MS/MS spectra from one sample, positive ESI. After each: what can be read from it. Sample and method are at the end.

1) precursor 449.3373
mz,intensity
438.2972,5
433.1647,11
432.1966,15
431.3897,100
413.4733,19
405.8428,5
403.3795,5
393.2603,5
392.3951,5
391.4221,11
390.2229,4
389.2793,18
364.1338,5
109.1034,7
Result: Best ion formula, uncertain: C26H45N2O4+. A better scan would help confirm this. Much of the strong signal is not assigned to this ion. Retention time: 39.7 min.

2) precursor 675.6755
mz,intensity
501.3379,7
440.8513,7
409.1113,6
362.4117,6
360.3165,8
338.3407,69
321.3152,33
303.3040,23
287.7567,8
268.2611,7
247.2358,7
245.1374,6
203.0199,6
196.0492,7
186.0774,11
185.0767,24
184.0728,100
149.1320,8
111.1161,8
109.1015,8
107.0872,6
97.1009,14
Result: Possibly a dimer of the ion at 338.3407. Low-mass fragments fit 149.1320 C11H17+, 111.1161 C8H15+, 109.1015 C8H13+, 97.1009 C7H13+. No formula scored well. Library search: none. Retention time: 39.8 min.

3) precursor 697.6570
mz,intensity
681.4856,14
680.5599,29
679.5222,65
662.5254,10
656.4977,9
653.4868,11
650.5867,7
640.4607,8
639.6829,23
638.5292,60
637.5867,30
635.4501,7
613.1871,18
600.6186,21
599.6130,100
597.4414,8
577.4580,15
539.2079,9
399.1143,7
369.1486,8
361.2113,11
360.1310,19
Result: Best ion formula, uncertain: C44H86N2NaO2+. This ion alone may not settle the call. Much of the strong signal is not assigned to this ion. Retention time: 39.9 min.

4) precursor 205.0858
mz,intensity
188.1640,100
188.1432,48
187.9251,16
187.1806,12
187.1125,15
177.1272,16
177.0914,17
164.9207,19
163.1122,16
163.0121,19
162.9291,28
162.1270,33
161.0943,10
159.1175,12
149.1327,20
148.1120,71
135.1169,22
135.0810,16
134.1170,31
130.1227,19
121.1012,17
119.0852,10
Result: Best ion formula, uncertain: C12H13O3+. This spectrum alone may not be enough to confirm it. Retention time: 39.6 min.

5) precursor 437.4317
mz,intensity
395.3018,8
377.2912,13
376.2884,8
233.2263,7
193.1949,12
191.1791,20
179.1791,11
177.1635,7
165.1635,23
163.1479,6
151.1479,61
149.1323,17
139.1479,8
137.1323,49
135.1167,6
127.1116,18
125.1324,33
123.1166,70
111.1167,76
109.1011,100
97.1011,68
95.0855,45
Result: Ion C29H57O2+, likely [M+H]+ of C29H56O2; structure open. Confidence 0.86. Retention time: 39.9 min.
Peak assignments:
  m/z 95.0855 C7H11+
  m/z 97.1011 C7H13+
  m/z 109.1011 C8H13+
  m/z 111.1167 C8H15+
  m/z 123.1166 C9H15+
  m/z 125.1324 C9H17+
  m/z 127.1116 C8H15O+
  m/z 135.1167 C10H15+
  m/z 137.1323 C10H17+
  m/z 139.1479 C10H19+
  m/z 149.1323 C11H17+
  m/z 151.1479 C11H19+
  m/z 163.1479 C12H19+
  m/z 165.1635 C12H21+
  m/z 177.1635 C13H21+
  m/z 179.1791 C13H23+
  m/z 191.1791 C14H23+
  m/z 193.1949 C14H25+
  m/z 233.2263 C17H29+

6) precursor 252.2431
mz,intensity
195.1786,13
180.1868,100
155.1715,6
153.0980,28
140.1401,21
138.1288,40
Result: The ion is C15H30N3+. A better scan would help confirm this. Retention time: 39.5 min.

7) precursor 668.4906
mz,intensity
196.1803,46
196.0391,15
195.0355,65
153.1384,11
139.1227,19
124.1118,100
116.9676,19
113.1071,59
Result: Low-mass fragments fit 153.1384 C9H17N2+, 139.1227 C8H15N2+, 124.1118 C8H14N+, 113.1071 C6H13N2+. No formula scored well. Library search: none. Retention time: 39.3 min.

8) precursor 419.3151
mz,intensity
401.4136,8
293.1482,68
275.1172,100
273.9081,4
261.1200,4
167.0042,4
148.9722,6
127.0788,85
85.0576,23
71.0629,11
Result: The ion is C26H43O4+. A better scan would help confirm this. Much of the strong signal is not assigned to this ion. Retention time: 39.8 min.

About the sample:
Sample origin: Homo sapiens
Instrument: LTQ Orbitrap Velos
Sample metadata: treatment: icMERS-CoV infection; method: lipidomics, positive mode, LTQ Orbitrap Velos, HSS T3 column; extract: MPLEx chloroform/methanol, organic phase; time: 0 h; material: primary human airway epithelial cells
Dataset: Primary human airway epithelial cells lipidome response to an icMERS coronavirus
